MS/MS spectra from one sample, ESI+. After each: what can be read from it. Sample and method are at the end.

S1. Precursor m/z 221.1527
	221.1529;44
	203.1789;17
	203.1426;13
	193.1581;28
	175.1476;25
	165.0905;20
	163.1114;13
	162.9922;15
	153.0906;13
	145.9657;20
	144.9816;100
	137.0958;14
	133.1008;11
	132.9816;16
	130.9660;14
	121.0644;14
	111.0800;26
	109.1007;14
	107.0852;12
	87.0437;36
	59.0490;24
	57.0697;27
C14H21O2+; most likely C14H20O2 as [M+H]+. No structure assigned. (p = 0.90). RT 18.5 min.
Peak assignments: 57.0697 = C4H9+; 59.0490 = C3H7O+; 87.0437 = C4H7O2+; 107.0852 = C8H11+; 109.1007 = C8H13+; 111.0800 = C7H11O+; 121.0644 = C8H9O+; 133.1008 = C10H13+; 137.0958 = C9H13O+; 153.0906 = C9H13O2+; 163.1114 = C11H15O+; 165.0905 = C10H13O2+; 175.1476 = C13H19+; 193.1581 = C13H21O+; 203.1426 = C14H19O+; 221.1529 = C14H21O2+ precursor

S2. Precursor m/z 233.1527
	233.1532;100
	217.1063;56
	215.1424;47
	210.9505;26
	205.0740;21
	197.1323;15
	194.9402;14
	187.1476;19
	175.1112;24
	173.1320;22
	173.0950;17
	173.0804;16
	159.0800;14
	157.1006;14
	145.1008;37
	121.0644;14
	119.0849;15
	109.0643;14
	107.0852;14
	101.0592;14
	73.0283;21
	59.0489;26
Composition C15H21O2+; not identified further. (p = 1.00). RT 18.5 min.
Peak assignments: 59.0489 = C3H7O+; 73.0283 = C3H5O2+; 101.0592 = C5H9O2+; 107.0852 = C8H11+; 109.0643 = C7H9O+; 119.0849 = C9H11+; 121.0644 = C8H9O+; 145.1008 = C11H13+; 157.1006 = C12H13+; 159.0800 = C11H11O+; 173.0950 = C12H13O+; 173.1320 = C13H17+; 175.1112 = C12H15O+; 187.1476 = C14H19+; 197.1323 = C15H17+; 215.1424 = C15H19O+; 233.1532 = C15H21O2+ precursor

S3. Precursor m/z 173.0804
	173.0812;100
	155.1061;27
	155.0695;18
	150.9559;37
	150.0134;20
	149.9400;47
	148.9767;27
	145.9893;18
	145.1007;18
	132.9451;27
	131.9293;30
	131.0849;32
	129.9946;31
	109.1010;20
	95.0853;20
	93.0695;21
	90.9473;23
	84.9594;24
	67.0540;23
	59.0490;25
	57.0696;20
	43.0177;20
Ion formula probably C8H13O4+. The call may need more than this one scan. RT 18.5 min.

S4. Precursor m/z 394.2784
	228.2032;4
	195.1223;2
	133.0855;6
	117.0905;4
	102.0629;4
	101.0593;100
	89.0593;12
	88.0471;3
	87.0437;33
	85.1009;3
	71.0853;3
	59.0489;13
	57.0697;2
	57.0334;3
C19H40NO7+; most likely C19H36O7 as [M+NH4]+. No structure assigned. (p = 0.83). RT 18.6 min.
Peak assignments: 59.0489 = C3H7O+; 87.0437 = C4H7O2+; 89.0593 = C4H9O2+; 101.0593 = C5H9O2+; 133.0855 = C6H13O3+

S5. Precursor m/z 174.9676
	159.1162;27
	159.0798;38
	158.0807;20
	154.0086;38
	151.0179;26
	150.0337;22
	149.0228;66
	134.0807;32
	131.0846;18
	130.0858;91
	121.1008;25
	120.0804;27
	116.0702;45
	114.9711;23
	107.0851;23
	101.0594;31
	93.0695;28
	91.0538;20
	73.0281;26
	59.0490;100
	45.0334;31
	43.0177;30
Not annotated. RT 18.6 min.

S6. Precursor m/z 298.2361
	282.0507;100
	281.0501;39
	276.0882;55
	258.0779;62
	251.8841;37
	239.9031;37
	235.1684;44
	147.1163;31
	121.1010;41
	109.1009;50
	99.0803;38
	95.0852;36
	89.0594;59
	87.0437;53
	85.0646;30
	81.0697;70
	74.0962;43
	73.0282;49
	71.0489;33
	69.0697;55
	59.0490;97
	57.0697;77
Composition C17H32NO3+; not identified further. (p = 0.97). RT 18.6 min.
Peak assignments: 57.0697 = C4H9+; 59.0490 = C3H7O+; 69.0697 = C5H9+; 71.0489 = C4H7O+; 73.0282 = C3H5O2+; 81.0697 = C6H9+; 85.0646 = C5H9O+; 87.0437 = C4H7O2+; 95.0852 = C7H11+; 99.0803 = C6H11O+; 109.1009 = C8H13+; 121.1010 = C9H13+; 147.1163 = C11H15+; 235.1684 = C15H23O2+

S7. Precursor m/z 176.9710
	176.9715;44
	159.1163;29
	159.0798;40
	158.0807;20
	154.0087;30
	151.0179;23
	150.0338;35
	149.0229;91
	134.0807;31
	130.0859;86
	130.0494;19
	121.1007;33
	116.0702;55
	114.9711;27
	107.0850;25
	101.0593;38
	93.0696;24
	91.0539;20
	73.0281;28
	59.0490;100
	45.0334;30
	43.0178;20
Unknown. RT 18.7 min.

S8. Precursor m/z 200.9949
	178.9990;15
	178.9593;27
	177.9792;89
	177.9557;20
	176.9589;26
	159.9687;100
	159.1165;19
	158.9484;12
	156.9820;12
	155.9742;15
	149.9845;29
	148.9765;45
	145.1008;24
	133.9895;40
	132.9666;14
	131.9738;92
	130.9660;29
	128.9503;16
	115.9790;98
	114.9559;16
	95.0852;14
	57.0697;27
Likely inorganic or metal-containing ion. (p = 0.65). RT 18.7 min.

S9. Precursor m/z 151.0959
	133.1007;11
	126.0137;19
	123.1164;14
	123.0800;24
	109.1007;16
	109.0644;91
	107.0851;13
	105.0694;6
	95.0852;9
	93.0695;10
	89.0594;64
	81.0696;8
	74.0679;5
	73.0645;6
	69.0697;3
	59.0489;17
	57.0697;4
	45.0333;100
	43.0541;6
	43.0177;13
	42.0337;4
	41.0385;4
C6H15O4+; most likely C6H14O4 as [M+H]+. No structure assigned. RT 18.7 min.

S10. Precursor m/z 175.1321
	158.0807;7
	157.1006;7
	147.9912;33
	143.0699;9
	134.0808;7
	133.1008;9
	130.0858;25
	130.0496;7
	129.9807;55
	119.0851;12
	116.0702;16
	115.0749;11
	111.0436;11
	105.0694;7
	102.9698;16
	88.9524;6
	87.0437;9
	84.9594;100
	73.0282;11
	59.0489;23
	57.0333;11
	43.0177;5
Ion formula probably C9H19O3+. May be an in-source fragment. Much of the strong signal is not assigned to this ion. RT 18.8 min.

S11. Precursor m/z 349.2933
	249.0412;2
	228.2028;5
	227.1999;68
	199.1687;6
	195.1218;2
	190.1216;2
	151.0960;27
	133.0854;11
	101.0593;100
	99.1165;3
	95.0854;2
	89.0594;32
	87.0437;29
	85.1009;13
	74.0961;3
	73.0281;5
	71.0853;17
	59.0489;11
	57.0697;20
[M+H]+ of C19H40O5; a weak lead is 2-[2-[2-(2-undecoxyethoxy)ethoxy]ethoxy]ethanol, CCCCCCCCCCCOCCOCCOCCOCCO or something close to it. Class: Organooxygen compounds. (p = 0.51). RT 18.8 min.
Peak assignments: 57.0697 = C4H9+; 59.0489 = C3H7O+; 71.0853 = C5H11+; 73.0281 = C3H5O2+; 85.1009 = C6H13+; 87.0437 = C4H7O2+; 101.0593 = C5H9O2+; 151.0960 = C6H15O4+
Possible structures for C19H40O5 [M+H]+ (probability): 40% 2-[2-[2-(2-undecoxyethoxy)ethoxy]ethoxy]ethanol, CCCCCCCCCCCOCCOCCOCCOCCO; 4% 2-[2-[2-[2-(3-methyldecoxy)ethoxy]ethoxy]ethoxy]ethanol, CCCCCCCC(C)CCOCCOCCOCCOCCO; 4% 2-[2-[2-[2-(2-methyldecoxy)ethoxy]ethoxy]ethoxy]ethanol, CCCCCCCCC(C)COCCOCCOCCOCCO; 52% not listed

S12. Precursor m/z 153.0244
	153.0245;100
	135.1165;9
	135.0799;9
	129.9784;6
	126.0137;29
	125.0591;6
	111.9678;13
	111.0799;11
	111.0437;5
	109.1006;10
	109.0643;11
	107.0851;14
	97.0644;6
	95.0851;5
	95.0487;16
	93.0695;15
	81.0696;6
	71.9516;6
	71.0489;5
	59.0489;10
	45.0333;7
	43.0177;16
Mass differences fit HCN to 126.0137. RT 18.8 min.

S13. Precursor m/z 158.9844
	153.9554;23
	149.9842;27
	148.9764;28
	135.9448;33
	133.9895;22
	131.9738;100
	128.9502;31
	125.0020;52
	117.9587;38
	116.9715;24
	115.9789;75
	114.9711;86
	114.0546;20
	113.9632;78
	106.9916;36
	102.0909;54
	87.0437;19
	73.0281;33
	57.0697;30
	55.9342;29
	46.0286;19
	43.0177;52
Probably not a sample metabolite as such: iron adduct ion, FeC3H7N2O2+. (p = 0.97). RT 18.8 min.

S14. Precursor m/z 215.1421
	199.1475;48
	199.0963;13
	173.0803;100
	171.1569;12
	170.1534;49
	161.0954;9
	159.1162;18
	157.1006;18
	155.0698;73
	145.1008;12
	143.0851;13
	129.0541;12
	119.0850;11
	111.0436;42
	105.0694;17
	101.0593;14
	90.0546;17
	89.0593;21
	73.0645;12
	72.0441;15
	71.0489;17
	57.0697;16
Ion formula probably C15H19O+. The call may need more than this one scan. Much of the strong signal is not assigned to this ion. RT 18.9 min.

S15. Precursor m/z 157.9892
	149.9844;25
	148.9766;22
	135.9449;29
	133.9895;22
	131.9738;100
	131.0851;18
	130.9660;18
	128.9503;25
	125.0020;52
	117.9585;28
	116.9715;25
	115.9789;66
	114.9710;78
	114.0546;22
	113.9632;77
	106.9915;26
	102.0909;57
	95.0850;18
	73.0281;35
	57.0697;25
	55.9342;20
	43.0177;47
Probably not a sample metabolite as such: iron adduct ion, FeC4H8NO2+. (p = 0.97). RT 18.9 min.

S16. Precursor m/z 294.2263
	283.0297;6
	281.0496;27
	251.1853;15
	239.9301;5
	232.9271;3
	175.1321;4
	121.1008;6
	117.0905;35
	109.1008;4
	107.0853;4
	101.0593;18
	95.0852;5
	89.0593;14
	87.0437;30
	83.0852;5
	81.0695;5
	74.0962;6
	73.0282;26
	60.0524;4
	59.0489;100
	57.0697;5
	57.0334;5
C14H32NO5+; most likely C14H28O5 as [M+NH4]+. No structure assigned. (p = 0.86). RT 18.9 min.
Peak assignments: 57.0334 = C3H5O+; 57.0697 = C4H9+; 59.0489 = C3H7O+; 73.0282 = C3H5O2+; 81.0695 = C6H9+; 83.0852 = C6H11+; 87.0437 = C4H7O2+; 89.0593 = C4H9O2+; 95.0852 = C7H11+; 101.0593 = C5H9O2+; 107.0853 = C8H11+; 117.0905 = C6H13O2+; 121.1008 = C9H13+; 175.1321 = C9H19O3+; 251.1853 = C12H27O5+

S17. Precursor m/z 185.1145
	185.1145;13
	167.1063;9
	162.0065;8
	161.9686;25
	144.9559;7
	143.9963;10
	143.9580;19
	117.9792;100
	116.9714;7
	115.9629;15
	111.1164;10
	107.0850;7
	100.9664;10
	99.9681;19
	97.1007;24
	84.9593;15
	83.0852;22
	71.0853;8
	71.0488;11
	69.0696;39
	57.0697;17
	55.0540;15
Low-mass fragments fit 71.0853 C5H11+, 57.0697 C4H9+. RT 18.9 min.

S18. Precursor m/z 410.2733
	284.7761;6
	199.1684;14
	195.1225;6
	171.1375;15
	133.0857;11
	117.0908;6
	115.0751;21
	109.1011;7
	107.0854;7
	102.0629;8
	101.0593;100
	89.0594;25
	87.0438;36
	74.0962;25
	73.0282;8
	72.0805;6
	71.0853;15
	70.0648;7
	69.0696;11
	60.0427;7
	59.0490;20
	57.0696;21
Candidate ion formulas, none certain: C19H40NO8+, score 0.83. Assuming C19H40NO8+: assigned ions: 199.1684 C12H23O2+, 195.1225 C8H19O5+, 171.1375 C10H19O2+, 133.0857 C6H13O3+, 117.0908 C6H13O2+, 115.0751 C6H11O2+, 109.1011 C8H13+, 107.0854 C8H11+, 101.0593 C5H9O2+, 89.0594 C4H9O2+, 87.0438 C4H7O2+, 73.0282 C3H5O2+, 71.0853 C5H11+, 69.0696 C5H9+, 59.0490 C3H7O+, 57.0696 C4H9+. RT 18.9 min.

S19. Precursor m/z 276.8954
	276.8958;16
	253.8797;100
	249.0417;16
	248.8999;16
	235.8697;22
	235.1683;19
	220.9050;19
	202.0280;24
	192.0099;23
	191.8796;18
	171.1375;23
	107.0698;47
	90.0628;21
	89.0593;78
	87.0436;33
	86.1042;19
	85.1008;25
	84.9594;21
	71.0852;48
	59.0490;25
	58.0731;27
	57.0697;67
Mass differences fit CO to 248.8999. Low-mass fragments fit 71.0852 C5H11+, 59.0490 C3H7O+, 57.0697 C4H9+. RT 18.9 min.

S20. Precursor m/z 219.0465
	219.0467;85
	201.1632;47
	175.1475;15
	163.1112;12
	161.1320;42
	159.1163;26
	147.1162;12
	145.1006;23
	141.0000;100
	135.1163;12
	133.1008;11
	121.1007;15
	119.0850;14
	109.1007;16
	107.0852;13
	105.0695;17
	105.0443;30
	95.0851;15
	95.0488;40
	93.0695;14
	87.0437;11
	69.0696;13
C12H10O2S, seen as [M+H]+; assigned to Diphenylsulfone, O=S(=O)(c1ccccc1)c1ccccc1. RT 18.9 min.

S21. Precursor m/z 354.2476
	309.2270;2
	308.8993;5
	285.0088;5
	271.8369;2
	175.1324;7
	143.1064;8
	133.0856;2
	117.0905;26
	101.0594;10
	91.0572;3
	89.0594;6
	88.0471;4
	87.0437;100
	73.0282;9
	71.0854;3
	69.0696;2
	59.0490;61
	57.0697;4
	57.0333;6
C16H36NO7+; most likely C16H32O7 as [M+NH4]+. No structure assigned. (p = 0.71). RT 18.9 min.
Peak assignments: 57.0333 = C3H5O+; 59.0490 = C3H7O+; 73.0282 = C3H5O2+; 87.0437 = C4H7O2+; 89.0594 = C4H9O2+; 101.0594 = C5H9O2+; 117.0905 = C6H13O2+; 143.1064 = C8H15O2+; 175.1324 = C9H19O3+

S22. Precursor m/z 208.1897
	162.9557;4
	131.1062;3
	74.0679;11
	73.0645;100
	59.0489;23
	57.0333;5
C10H26NO3+; most likely C10H22O3 as [M+NH4]+. No structure assigned. Class: Organooxygen compounds. (p = 0.88). RT 19.0 min.
Peak assignments: 57.0333 = C3H5O+; 59.0489 = C3H7O+; 73.0645 = C4H9O+

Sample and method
Sample origin: Archangium primigenium
Acquired on: Orbitrap Fusion
Method: Orbitrap Fusion
Study: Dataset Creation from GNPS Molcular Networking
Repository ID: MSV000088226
